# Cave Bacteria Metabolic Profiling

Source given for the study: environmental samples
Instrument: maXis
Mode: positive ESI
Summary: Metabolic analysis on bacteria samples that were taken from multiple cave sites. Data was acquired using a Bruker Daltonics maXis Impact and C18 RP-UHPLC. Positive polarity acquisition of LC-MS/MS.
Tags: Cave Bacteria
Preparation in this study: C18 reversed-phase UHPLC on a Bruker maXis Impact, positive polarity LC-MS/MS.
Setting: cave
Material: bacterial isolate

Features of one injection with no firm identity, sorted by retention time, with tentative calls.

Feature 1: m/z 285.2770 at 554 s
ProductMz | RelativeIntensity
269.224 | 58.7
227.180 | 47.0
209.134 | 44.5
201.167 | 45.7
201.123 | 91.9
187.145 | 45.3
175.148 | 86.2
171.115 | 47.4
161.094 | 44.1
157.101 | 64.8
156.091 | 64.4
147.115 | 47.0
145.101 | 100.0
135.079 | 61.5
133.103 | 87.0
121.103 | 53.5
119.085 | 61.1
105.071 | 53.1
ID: Tentative composition C18H37O2+. This scan alone may not settle the call. Much of the strong signal is not assigned to this ion.

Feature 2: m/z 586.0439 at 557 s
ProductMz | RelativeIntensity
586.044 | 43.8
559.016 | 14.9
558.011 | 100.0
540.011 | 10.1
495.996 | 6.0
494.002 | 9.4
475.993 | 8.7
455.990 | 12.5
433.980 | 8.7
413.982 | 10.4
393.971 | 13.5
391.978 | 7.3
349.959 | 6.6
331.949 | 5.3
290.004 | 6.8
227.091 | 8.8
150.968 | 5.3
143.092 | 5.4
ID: Tentative composition C26H22BrFN3O5S+.
Ranked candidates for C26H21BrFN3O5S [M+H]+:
  CCOC(=O)C1=C(C)N=c2sc(=Cc3cc(Br)c(OCC#N)c(OC)c3)c(=O)n2C1c1ccc(F)cc1 0.19
  something else 0.81

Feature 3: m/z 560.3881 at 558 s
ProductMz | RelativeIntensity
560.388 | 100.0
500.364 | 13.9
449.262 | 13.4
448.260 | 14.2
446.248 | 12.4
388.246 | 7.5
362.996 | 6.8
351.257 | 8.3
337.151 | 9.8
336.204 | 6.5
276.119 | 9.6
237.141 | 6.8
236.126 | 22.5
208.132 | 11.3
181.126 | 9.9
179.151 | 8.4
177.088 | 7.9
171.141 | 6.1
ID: C31H55NNaO6+; most likely C31H55NO6 as [M+Na]+. No structure assigned. This scan alone may not settle the call.

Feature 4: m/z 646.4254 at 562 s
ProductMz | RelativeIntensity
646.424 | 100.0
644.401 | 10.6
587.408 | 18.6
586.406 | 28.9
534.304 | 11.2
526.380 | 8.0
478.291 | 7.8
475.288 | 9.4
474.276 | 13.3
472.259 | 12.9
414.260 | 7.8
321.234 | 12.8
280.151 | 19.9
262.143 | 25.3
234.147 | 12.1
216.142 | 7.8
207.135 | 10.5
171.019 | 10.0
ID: Tentative composition C35H61NNaO8+. This scan alone may not settle the call.

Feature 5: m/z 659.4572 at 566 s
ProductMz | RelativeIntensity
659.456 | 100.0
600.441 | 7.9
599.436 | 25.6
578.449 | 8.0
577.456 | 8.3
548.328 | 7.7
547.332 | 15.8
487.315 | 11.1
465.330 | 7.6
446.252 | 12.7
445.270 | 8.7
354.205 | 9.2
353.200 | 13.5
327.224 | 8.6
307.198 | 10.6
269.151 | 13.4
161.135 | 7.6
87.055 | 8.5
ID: C36H64N2NaO7+; most likely C36H64N2O7 as [M+Na]+. No structure assigned. This scan alone may not settle the call.

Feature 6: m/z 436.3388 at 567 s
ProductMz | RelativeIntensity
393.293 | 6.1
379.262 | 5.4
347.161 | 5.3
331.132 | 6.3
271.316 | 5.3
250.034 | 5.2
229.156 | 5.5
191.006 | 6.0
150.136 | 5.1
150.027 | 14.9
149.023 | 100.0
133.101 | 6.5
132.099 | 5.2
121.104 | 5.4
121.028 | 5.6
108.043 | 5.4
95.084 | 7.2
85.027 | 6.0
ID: Tentative composition C26H46NO4+. This scan alone may not settle the call.
Ranked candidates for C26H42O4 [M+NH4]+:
  Diisononyl phthalate, CC(C)CCCCCCOC(=O)c1ccccc1C(=O)OCCCCCCC(C)C 0.13
  Octyl decyl phthalate, CCCCCCCCCCOC(=O)c1ccccc1C(=O)OCCCCCCCC 0.05
  Dinonyl phthalate, CCCCCCCCCOC(=O)c1ccccc1C(=O)OCCCCCCCCC 0.05
  something else 0.77

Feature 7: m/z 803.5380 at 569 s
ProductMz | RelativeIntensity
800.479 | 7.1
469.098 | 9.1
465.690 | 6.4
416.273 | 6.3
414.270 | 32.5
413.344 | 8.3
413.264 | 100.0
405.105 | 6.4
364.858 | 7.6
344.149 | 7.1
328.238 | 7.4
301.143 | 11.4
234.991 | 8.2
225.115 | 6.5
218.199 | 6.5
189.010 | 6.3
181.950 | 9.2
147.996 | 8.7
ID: Tentative composition C48H76NaO8+. This scan alone may not settle the call.

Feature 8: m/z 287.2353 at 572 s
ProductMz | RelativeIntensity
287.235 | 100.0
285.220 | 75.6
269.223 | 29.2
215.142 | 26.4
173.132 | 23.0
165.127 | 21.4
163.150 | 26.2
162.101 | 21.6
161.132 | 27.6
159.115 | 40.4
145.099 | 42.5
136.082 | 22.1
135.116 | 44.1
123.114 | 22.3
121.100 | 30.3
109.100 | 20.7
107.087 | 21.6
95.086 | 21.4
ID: Tentative composition C20H31O+.
